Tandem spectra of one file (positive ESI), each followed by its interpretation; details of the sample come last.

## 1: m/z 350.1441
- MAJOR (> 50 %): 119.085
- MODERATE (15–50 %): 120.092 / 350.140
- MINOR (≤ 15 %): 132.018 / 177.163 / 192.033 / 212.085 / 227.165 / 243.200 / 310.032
Tentative formulas, best first: C18H22ClFN3O+ 0.84. The first would be C18H21ClFN3O as [M+H]+. Assuming C18H22ClFN3O+: fragments: 212.085 C14H11FN+, 177.163 C13H21+, 119.085 C9H11+. RT = 272 s

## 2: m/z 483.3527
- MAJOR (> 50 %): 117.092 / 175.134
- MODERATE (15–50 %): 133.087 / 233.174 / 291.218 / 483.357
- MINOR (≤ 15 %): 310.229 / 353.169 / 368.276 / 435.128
Best ion formula, uncertain: C24H51O9+. A better scan would help confirm this. RT = 264 s

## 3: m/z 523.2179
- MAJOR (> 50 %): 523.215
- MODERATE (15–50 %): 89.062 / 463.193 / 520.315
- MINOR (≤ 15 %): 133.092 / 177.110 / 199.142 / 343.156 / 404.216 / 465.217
Best ion formula, uncertain: C24H36NaO11+. A better scan would help confirm this. RT = 269 s

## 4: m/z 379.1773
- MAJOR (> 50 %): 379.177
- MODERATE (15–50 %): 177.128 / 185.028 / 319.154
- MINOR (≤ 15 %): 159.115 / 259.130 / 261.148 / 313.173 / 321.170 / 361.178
Best ion formula, uncertain: C20H27O7+. A better scan would help confirm this. RT = 273 s

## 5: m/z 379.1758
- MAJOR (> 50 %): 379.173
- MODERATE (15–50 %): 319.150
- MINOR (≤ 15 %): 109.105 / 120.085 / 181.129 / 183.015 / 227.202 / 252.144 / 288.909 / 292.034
Best ion formula, uncertain: C20H27O7+. RT = 268 s

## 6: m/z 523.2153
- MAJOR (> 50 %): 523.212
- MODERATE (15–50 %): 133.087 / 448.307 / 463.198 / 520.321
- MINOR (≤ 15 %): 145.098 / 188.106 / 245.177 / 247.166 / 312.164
Best ion formula, uncertain: C24H36NaO11+. A better scan would help confirm this. RT = 266 s

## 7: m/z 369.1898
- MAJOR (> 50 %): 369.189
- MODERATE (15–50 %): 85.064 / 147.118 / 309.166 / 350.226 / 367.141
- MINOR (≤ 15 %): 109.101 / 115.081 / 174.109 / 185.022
Low-mass fragments fit 109.101 C8H13+. RT = 271 s

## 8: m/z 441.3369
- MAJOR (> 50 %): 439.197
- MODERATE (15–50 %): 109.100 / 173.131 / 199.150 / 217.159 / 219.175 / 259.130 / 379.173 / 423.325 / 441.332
Best ion formula, uncertain: C29H45O3+. A better scan would help confirm this. RT = 271 s

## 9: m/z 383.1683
- MAJOR (> 50 %): 383.168 [precursor]
- MODERATE (15–50 %): 121.101 [C9H13+] / 381.188
- MINOR (≤ 15 %): 93.069 [C7H9+] / 147.081 [C10H11O+] / 263.126 / 321.162 / 323.146 [C15H24NaO6+ loss of C2H4O2] / 324.151 / 367.222
Ion C17H28NaO8+, likely [M+Na]+ of C17H28O8; structure open. Likely class: Carboxylic acids and derivatives. RT = 277 s.
Ranked candidates for C17H28O8 [M+Na]+: 4,6,8-triacetyloxynonan-2-yl acetate, CC(=O)OC(C)CC(CC(CC(C)OC(C)=O)OC(C)=O)OC(C)=O, p=0.30 | [5-acetyloxy-3,3-bis(2-acetyloxyethyl)pentyl] acetate, CC(=O)OCCC(CCOC(C)=O)(CCOC(C)=O)CCOC(C)=O, p=0.20 | [(2R,3R,4R,5S)-3,4,5-triacetyloxynonan-2-yl] acetate, CCCCC(OC(C)=O)C(OC(C)=O)C(OC(C)=O)C(C)OC(C)=O, p=0.07 | [(2S,3S,4R)-2,3,4-triacetyloxynonyl] acetate, CCCCCC(OC(C)=O)C(OC(C)=O)C(COC(C)=O)OC(C)=O, p=0.04 | something else, p=0.39

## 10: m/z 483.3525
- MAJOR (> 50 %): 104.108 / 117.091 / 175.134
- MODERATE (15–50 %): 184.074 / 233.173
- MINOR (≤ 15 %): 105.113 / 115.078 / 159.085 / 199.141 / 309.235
Low-mass fragments fit 104.108 C5H14NO+. RT = 263 s

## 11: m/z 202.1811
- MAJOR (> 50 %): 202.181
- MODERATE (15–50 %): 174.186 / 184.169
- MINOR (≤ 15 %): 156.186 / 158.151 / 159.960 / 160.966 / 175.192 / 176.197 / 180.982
The ion is C11H24NO2+. A better scan would help confirm this. RT = 263 s

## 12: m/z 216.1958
- MAJOR (> 50 %): 174.186 [C10H24NO+ loss of C2H2O] / 216.196 [precursor]
- MODERATE (15–50 %): 156.176
- MINOR (≤ 15 %): 97.062 / 113.097 / 173.121 / 180.957 / 197.185 / 198.182 / 200.945
Ion C12H26NO2+, likely [M+H]+ of C12H25NO2; structure open. A better scan would help confirm this. RT = 270 s.
Ranked candidates for C12H25NO2 [M+H]+: CC(=O)NCCCCCCCCCCO (in silico), p=0.13 | CCCCCCCCN(CCO)C(C)=O (in silico), p=0.04 | something else, p=0.83

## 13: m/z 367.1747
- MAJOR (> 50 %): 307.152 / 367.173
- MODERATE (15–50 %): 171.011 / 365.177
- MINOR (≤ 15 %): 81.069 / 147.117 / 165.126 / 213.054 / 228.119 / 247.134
Best ion formula, uncertain: C17H28NaO7+. A better scan would help confirm this. RT = 266 s

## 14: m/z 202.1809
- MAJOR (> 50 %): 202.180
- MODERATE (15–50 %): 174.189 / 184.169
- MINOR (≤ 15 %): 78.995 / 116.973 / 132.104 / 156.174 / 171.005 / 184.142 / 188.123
The ion is C11H24NO2+. A better scan would help confirm this. RT = 261 s

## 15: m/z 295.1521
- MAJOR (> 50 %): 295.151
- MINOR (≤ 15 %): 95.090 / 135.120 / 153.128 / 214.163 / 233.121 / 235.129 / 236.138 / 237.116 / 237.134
Best ion formula, uncertain: C14H24NaO5+. A better scan would help confirm this. RT = 262 s

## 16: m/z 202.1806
- MAJOR (> 50 %): 202.180 [precursor]
- MODERATE (15–50 %): 174.185 [C10H24NO+ loss of CO] / 184.171
- MINOR (≤ 15 %): 87.039 / 125.133 / 156.174 [C10H22N+ loss of CH2O2] / 174.149 [C9H20NO2+ loss of C2H4] / 183.171 / 185.172 / 200.101
Ion C11H24NO2+, likely [M+H]+ of C11H23NO2; structure open. A better scan would help confirm this. RT = 261 s

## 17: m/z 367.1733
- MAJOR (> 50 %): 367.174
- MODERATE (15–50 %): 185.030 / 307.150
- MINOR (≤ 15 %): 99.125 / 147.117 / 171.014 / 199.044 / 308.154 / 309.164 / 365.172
Best ion formula, uncertain: C17H28NaO7+. A better scan would help confirm this. RT = 265 s

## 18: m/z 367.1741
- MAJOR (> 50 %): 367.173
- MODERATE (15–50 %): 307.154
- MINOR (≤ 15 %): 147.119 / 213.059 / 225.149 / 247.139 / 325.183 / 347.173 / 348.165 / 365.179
Best ion formula, uncertain: C17H28NaO7+. A better scan would help confirm this. RT = 264 s

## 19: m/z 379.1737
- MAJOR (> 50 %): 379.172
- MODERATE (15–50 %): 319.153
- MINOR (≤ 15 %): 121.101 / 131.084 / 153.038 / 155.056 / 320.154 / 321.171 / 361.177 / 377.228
The ion is C18H28NaO7+. A better scan would help confirm this. RT = 270 s

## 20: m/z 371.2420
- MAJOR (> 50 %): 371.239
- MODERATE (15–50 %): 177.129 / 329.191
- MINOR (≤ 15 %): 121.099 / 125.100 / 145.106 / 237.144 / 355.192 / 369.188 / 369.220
Unknown. RT = 275 s

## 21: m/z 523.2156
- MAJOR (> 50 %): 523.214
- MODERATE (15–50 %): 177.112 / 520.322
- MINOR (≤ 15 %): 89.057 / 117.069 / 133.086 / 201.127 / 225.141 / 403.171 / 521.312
Best ion formula, uncertain: C24H36NaO11+. A better scan would help confirm this. RT = 267 s

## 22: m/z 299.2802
- MAJOR (> 50 %): 299.280 [precursor]
- MODERATE (15–50 %): 240.233 [C15H30NO+ loss of CH5N3] / 282.252 [C16H32N3O+ loss of NH3]
- MINOR (≤ 15 %): 114.101 [C5H12N3+] / 114.874 / 122.071 [C6H8N3+] / 177.131 / 178.133 / 239.245 / 241.237
Best ion formula, uncertain: C16H35N4O+. RT = 275 s.
Ranked candidates for C16H34N4O [M+H]+: N-decyl-5-(diaminomethylideneamino)pentanamide, CCCCCCCCCCNC(=O)CCCCN=C(N)N, p=0.14 | N-[3-(diaminomethylideneamino)propyl]dodecanamide, CCCCCCCCCCCC(=O)NCCCN=C(N)N, p=0.10 | N-[4-(diaminomethylideneamino)butyl]undecanamide, CCCCCCCCCCC(=O)NCCCCNC(=N)N (in silico), p=0.05 | something else, p=0.71

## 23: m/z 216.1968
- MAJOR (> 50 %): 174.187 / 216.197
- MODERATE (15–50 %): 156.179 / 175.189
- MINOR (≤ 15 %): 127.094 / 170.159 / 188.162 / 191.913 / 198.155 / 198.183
The ion is C12H26NO2+. A better scan would help confirm this. Much of the strong signal is not assigned to this ion. RT = 271 s

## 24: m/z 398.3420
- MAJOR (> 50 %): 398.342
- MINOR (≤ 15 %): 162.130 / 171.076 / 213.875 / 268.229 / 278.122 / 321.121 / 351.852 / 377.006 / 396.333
The ion is C27H44NO+. A better scan would help confirm this. RT = 264 s

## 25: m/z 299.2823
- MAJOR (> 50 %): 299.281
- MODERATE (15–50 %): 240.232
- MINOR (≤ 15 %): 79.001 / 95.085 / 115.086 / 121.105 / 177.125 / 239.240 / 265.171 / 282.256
The ion is C16H35N4O+. A better scan would help confirm this. RT = 273 s

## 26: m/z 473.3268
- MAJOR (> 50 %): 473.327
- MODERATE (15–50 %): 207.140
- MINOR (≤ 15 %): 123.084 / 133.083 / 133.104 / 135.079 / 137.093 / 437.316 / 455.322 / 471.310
Best ion formula, uncertain: C29H45O5+. RT = 270 s

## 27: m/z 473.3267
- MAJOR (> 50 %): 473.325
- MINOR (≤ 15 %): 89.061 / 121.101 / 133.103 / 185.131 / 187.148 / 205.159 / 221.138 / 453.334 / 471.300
Best ion formula, uncertain: C29H45O5+. RT = 269 s

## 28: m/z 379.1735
- MAJOR (> 50 %): 379.172 [precursor]
- MODERATE (15–50 %): 319.153
- MINOR (≤ 15 %): 93.069 [C7H9+] / 127.040 / 159.117 [C12H15+] / 185.026 / 199.065 / 237.149 [C14H21O3+] / 252.057 / 261.149 [C16H21O3+]
Best ion formula, uncertain: C18H28NaO7+. A better scan would help confirm this. RT = 272 s

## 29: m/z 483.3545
- MAJOR (> 50 %): 117.091 [C6H13O2+]
- MODERATE (15–50 %): 175.134 / 483.357 [precursor]
- MINOR (≤ 15 %): 115.078 / 169.107 / 176.136 / 184.102 / 233.175 [C12H25O4+] / 267.098 / 398.088
[M+H]+ of C24H50O9, probably PPG (8), CC(O)COC(C)COC(C)COC(C)COC(C)COC(C)COC(C)COC(C)CO. Likely class: Organooxygen compounds. RT = 265 s.
Ranked candidates for C24H50O9 [M+H]+: PPG (8), CC(O)COC(C)COC(C)COC(C)COC(C)COC(C)COC(C)COC(C)CO, p=0.83 | something else, p=0.17

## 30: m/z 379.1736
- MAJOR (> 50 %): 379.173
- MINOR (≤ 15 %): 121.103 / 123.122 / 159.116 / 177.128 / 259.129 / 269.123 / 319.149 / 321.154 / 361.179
The ion is C18H28NaO7+. A better scan would help confirm this. RT = 271 s

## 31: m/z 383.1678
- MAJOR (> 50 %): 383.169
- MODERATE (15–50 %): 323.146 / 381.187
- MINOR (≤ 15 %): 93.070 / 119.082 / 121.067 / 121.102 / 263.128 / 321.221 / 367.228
Best ion formula, uncertain: C17H28NaO8+. RT = 276 s

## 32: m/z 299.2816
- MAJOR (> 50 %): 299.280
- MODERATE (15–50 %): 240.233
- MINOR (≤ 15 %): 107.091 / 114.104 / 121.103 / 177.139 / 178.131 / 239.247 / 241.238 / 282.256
The ion is C16H35N4O+. A better scan would help confirm this. RT = 274 s

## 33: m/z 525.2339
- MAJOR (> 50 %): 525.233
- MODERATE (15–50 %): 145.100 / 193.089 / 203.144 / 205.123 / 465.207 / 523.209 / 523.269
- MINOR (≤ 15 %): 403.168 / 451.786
Best ion formula, uncertain: C24H38NaO11+. A better scan would help confirm this. RT = 274 s

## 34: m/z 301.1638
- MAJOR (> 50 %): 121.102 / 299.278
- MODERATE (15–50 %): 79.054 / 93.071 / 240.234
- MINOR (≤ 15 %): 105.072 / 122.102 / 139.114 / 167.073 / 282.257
The ion is C15H25O6+. RT = 276 s

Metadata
Organism or sample type: Homo sapiens
Mass spectrometer: maXis
Study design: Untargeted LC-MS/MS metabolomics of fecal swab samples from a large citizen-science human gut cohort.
Clinical group: unhealthy (not otherwise specified)
Material: feces
Extract: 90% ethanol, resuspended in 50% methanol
Project: AmericanGut3K dataset
